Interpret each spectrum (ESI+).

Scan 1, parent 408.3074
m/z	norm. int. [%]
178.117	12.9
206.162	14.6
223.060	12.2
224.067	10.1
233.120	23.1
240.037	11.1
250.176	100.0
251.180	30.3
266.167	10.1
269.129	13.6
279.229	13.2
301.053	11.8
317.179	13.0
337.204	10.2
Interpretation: Tentative composition C22H43NNaO4+. This scan alone may not settle the call. Much of the strong signal is not assigned to this ion. It comes off at 8.4 min.

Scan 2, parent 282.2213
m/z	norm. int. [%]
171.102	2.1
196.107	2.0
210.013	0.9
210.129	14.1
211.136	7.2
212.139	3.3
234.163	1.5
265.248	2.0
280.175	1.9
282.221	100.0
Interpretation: Tentative composition C20H28N+. This scan alone may not settle the call. It comes off at 8.4 min.

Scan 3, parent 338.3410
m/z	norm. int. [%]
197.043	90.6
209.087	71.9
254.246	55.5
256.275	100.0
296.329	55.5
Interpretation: Tentative composition C22H44NO+. It comes off at 8.5 min.

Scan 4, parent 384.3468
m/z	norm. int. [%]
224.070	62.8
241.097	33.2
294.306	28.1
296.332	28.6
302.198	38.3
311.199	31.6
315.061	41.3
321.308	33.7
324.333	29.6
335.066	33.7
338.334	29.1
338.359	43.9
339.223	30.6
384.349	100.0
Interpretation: Tentative composition C23H46NO3+. It comes off at 8.6 min.

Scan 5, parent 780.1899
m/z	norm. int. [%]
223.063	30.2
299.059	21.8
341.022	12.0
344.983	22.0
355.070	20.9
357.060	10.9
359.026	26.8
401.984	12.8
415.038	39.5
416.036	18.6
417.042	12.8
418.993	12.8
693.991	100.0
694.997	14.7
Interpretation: Likely siloxane background ion. It comes off at 8.6 min.

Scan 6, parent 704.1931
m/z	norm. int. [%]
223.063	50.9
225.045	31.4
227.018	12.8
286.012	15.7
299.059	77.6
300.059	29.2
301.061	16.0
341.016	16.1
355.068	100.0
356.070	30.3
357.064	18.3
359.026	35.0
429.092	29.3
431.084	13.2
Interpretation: Likely siloxane background ion. It comes off at 8.7 min.

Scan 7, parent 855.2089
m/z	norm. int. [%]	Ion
223.059	27.5	C11H11O5+
355.074	77.1
357.056	58.0
359.027	50.9
360.035	53.9
361.025	38.8
415.035	100.0
416.039	54.7
418.997	61.0
419.996	38.1
421.988	30.6
489.061	39.1
490.057	47.0
809.006	82.4
Interpretation: Tentative composition C42H40NaO18+. This scan alone may not settle the call. It comes off at 9.1 min.

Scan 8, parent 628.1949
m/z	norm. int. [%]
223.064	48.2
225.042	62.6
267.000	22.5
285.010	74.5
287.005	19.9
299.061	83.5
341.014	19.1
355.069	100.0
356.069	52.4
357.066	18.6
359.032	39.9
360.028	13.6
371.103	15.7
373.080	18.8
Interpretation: Likely siloxane background ion. It comes off at 9.1 min.

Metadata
Acquired on: maXis
Sample: method: C18 reversed phase, ESI, maXis Q-TOF; run type: blank
Project: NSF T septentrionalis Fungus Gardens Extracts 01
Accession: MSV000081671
